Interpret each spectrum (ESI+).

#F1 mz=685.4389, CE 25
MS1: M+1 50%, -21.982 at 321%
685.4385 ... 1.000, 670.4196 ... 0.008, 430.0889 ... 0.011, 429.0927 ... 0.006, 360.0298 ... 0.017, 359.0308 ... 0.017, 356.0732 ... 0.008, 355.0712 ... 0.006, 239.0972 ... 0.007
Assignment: Tentative composition C42H63NaO4P+. This ion alone may not settle the call. RT = 10.5 min

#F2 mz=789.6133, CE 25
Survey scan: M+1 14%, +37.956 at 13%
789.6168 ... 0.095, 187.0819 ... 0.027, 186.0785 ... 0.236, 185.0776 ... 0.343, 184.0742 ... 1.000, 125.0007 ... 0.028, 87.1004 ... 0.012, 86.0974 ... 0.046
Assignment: Tentative composition C43H86N2O8P+. This ion alone may not settle the call. Confidence 0.73. RT = 10.5 min

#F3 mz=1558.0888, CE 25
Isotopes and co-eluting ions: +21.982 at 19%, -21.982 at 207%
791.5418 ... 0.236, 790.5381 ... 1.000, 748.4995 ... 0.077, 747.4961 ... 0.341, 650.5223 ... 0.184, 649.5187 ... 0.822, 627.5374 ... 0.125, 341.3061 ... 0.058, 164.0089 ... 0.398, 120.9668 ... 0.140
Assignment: Tentative composition C86H156N2NaO16P2+. This ion alone may not settle the call. Some main peaks are unassigned, so the spectrum may be mixed. RT = 10.6 min

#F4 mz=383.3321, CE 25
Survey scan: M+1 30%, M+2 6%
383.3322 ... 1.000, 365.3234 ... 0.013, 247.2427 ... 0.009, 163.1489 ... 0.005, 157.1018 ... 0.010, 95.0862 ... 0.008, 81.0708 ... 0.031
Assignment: [M+H]+ of C27H42O; best candidate, uncertain: 3,5-cholestadien-7-one, CC(C)CCCC(C)C1CCC2C3C(=O)C=C4C=CCCC4(C)C3CCC12C. Confidence 0.51. RT = 10.6 min.
Candidates, with the chance of each: 0.51 3,5-cholestadien-7-one, CC(C)CCCC(C)C1CCC2C3C(=O)C=C4C=CCCC4(C)C3CCC12C as [M+H]+; 0.13 CC(C)CCCC(C)C1CCC2C3=CC=C4CC(=O)CCC4(C)C3CCC21C as [M+H]+; 0.04 7-Oxocholesterol, CC(C)CCCC(C)C1CCC2C3C(=O)C=C4CC(O)CCC4(C)C3CCC12C as [M+H-H2O]+; 0.04 CC(C)CCCC(C)C1CCC2C3C(C=O)=C4C=CCCC4(C)C3CCC12C as [M+H]+; 0.28 other

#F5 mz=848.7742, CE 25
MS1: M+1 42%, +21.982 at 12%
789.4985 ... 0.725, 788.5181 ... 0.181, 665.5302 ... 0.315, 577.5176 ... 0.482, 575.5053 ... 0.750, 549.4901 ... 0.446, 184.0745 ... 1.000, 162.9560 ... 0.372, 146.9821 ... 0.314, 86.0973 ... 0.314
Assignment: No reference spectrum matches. No formula scored well. Small ions: 86.0973 C5H12N+. RT = 10.7 min

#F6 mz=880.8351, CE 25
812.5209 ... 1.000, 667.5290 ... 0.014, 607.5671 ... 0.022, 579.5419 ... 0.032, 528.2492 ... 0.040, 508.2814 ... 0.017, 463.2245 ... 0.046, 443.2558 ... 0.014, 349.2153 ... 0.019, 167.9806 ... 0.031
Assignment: Tentative composition C55H110NO6+. Some main peaks are unassigned, so the spectrum may be mixed. The spectrum may be mixed. RT = 10.7 min

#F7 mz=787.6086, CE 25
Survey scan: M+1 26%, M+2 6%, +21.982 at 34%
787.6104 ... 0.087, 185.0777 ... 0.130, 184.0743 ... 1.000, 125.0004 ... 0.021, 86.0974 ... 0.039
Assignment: The ion is C44H85NO8P+. What was isolated is the M+1 isotope of that ion. Confidence 0.97. RT = 10.8 min

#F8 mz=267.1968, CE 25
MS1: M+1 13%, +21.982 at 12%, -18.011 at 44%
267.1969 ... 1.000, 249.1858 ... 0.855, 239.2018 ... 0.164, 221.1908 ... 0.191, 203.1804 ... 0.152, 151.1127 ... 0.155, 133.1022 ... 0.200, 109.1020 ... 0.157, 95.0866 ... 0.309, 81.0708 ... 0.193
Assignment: The ion is C16H27O3+. Confidence 1.00. RT = 10.9 min

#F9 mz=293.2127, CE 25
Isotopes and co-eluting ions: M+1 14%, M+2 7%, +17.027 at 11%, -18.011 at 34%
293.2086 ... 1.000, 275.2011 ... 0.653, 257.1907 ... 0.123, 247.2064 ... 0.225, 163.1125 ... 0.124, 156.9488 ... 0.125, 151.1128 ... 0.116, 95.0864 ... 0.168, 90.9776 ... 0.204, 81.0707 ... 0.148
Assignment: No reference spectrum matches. No formula scored well. Small ions: 151.1128 C10H15O+, 95.0864 C7H11+, 81.0707 C6H9+. RT = 10.9 min

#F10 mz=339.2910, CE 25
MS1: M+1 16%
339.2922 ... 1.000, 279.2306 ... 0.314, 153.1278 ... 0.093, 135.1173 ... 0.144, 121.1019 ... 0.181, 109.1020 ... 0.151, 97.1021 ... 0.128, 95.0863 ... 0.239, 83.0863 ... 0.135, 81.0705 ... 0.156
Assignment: Assigned ions: 121.1019 C9H13+, 109.1020 C8H13+, 95.0863 C7H11+, 81.0705 C6H9+. The ion is C21H39O3+. Confidence 1.00. RT = 11.0 min

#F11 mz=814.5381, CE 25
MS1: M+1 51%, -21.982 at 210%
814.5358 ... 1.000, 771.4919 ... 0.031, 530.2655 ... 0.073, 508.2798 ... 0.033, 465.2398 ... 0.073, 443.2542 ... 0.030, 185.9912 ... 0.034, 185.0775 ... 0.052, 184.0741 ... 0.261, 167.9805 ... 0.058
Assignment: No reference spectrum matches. No formula scored well. RT = 11.1 min

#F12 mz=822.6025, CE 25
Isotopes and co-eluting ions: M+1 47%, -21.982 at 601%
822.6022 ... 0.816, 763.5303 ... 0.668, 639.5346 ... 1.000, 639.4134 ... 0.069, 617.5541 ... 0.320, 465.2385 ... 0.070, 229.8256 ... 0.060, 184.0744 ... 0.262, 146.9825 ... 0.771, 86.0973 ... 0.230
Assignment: The ion is C45H86NNaO8P+. Likely class: Glycerophospholipids. This ion alone may not settle the call. Confidence 0.98. RT = 11.1 min

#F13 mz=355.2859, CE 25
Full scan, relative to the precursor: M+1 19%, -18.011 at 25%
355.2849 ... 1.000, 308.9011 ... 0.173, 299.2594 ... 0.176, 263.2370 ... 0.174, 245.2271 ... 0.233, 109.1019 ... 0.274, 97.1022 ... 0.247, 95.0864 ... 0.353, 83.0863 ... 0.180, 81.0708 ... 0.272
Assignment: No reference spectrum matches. Candidate ion formulas, none certain: C21H39O4+, score 0.79. The first would be C21H38O4 as [M+H]+. Small ions: 109.1019 C8H13+, 95.0864 C7H11+, 81.0708 C6H9+. RT = 11.1 min

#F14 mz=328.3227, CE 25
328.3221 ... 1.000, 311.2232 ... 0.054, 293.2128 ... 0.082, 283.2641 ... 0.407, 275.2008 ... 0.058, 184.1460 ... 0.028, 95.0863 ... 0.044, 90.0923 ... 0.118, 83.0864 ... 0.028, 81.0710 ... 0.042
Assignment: Fragment formulas: 95.0863 C7H11+, 90.0923 C4H12NO+. The ion is C20H42NO2+. The spectrum may be mixed. RT = 11.2 min

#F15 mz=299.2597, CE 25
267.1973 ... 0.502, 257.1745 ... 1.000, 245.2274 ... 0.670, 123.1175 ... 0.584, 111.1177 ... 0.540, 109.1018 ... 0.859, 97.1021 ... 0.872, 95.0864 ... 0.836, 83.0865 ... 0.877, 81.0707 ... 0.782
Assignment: The ion is C18H35O3+. Confidence 1.00. The spectrum may be mixed. RT = 11.2 min

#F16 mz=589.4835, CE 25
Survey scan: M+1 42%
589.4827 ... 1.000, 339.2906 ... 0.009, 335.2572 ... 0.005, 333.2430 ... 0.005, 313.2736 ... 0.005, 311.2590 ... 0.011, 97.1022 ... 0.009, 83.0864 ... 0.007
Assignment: Ion C35H66NaO5+, likely [M+Na]+ of C35H66O5; structure open. This scan alone may not settle the call. Confidence 0.93. RT = 11.3 min

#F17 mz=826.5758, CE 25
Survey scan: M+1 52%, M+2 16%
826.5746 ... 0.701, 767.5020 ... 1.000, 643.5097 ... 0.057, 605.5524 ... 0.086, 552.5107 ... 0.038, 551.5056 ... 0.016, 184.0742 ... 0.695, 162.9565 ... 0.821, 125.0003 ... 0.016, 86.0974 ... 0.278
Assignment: The ion is C44H86KNO8P+. Likely class: Glycerophospholipids. This ion alone may not settle the call. Confidence 0.97. RT = 11.4 min

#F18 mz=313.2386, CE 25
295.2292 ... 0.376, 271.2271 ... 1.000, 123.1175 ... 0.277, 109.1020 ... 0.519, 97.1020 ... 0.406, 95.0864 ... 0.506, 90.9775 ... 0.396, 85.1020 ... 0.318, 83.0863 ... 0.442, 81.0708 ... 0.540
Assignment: The ion is C18H33O4+. Confidence 0.98. The spectrum may be mixed. RT = 11.5 min

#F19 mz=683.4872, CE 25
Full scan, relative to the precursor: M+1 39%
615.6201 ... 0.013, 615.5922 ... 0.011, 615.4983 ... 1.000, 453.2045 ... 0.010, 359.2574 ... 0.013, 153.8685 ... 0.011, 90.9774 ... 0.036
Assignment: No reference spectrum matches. Candidate ion formulas, none certain: C37H67N2O9+, score 0.48. RT = 11.5 min

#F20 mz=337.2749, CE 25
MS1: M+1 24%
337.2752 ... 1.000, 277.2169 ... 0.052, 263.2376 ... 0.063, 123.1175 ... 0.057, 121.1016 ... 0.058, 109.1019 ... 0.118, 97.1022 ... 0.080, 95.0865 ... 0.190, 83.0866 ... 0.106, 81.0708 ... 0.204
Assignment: Ion C21H37O3+, likely [M+H-H2O]+ of C21H38O4; structure open. Confidence 0.86. RT = 11.6 min

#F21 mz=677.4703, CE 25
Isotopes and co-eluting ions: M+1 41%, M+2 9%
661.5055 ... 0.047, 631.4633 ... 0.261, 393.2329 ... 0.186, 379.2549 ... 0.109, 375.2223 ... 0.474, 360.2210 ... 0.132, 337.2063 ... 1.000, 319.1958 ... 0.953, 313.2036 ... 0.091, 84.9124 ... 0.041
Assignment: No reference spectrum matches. Candidate ion formulas, none certain: C38H66N2O6P+, score 0.14. RT = 11.6 min

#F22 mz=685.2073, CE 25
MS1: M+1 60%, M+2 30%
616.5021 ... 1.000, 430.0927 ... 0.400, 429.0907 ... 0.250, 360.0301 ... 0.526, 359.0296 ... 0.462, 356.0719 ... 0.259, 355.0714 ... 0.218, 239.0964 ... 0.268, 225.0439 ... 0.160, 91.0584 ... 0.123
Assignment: Reads as siloxane background ion. Confidence 0.95. RT = 11.6 min

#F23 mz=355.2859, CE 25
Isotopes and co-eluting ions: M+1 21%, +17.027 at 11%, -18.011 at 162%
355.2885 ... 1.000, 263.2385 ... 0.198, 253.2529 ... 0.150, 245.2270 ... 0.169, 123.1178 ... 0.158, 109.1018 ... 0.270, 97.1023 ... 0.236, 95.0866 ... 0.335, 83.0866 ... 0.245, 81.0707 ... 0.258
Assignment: The ion is C21H39O4+. This scan alone may not settle the call. Confidence 0.97. RT = 11.6 min

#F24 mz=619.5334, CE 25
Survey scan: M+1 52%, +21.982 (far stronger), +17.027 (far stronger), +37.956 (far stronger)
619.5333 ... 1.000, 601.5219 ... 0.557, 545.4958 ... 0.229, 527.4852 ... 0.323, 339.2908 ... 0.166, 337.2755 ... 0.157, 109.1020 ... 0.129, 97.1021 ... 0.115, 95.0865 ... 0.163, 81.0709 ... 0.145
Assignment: Ion C39H71O5+, likely [M+H]+ of C39H70O5; structure open. Confidence 0.88. RT = 11.7 min

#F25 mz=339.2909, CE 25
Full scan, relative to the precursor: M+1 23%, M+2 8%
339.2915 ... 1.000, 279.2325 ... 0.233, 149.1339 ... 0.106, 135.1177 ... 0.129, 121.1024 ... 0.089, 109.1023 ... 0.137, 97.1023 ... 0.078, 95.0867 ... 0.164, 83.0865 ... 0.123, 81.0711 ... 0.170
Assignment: The ion is C21H39O3+. May be an in-source fragment. Confidence 1.00. RT = 11.7 min

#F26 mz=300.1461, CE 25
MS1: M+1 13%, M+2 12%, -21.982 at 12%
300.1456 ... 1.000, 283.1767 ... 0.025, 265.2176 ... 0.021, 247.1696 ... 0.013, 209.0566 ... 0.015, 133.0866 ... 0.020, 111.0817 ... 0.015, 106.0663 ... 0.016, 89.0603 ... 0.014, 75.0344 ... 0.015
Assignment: Tentative composition C14H22NO6+. This spectrum alone may not be enough to confirm it. RT = 11.9 min

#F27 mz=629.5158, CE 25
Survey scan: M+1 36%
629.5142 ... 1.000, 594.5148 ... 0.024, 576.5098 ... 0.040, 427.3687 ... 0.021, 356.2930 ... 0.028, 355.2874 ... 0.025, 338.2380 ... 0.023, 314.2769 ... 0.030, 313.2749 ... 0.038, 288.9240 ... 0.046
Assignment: Tentative composition C38H70NaO5+. This scan alone may not settle the call. RT = 12.0 min

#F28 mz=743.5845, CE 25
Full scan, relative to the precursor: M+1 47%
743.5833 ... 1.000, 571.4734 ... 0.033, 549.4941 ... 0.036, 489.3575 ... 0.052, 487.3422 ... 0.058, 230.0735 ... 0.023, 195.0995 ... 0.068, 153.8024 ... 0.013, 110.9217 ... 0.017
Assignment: Main product ions: 489.3575 C28H50NaO5+, 487.3422 C28H48NaO5+. The ion is C44H80NaO7+. Confidence 0.96. RT = 12.1 min

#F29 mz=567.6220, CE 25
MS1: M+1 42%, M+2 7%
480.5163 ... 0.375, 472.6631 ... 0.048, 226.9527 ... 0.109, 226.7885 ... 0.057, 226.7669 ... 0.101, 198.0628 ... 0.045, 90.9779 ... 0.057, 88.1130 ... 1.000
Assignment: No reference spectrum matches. Candidate ion formulas, none certain: C37H79N2O+, score 0.54. The first would be C37H78N2O as [M+H]+. Small ions: 88.1130 C5H14N+. RT = 12.1 min

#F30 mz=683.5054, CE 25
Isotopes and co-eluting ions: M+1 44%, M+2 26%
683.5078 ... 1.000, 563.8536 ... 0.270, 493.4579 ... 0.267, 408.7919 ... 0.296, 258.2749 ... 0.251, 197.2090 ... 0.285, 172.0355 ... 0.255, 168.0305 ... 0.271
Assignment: The ion is C41H72KO5+. This ion alone may not settle the call. RT = 12.4 min

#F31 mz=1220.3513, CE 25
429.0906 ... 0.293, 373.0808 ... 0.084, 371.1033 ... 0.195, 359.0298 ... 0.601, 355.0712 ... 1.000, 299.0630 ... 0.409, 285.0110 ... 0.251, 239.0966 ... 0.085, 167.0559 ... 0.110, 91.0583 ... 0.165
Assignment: Reads as siloxane background ion. Confidence 0.95. RT = 12.5 min

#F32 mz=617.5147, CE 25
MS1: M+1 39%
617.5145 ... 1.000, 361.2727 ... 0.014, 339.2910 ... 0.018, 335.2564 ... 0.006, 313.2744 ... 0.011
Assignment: Tentative composition C37H70NaO5+. RT = 12.5 min

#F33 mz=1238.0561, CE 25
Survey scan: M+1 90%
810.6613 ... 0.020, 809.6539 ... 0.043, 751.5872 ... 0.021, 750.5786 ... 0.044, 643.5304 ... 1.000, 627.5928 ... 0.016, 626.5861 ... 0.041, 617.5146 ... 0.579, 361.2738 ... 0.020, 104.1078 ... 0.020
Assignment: Tentative composition C78H141O10+. This ion alone may not settle the call. Some main peaks are unassigned, so the spectrum may be mixed. RT = 12.5 min

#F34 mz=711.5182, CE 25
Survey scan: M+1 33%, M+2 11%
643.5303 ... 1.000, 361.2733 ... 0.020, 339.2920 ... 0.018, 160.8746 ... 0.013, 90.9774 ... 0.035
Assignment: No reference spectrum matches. Candidate ion formulas, none certain: C39H71N2O9+, score 0.57. RT = 12.6 min

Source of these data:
Organism: Mus musculus
Mass spectrometer: Thermo Q Exactive Plus Orbitrap
Method: positive mode, reversed phase C18
Genotype: LBP overexpression knock-in (LBP KI/KI)
Material: liver
Time: 16 weeks
Treatment: high-fat diet
Sample: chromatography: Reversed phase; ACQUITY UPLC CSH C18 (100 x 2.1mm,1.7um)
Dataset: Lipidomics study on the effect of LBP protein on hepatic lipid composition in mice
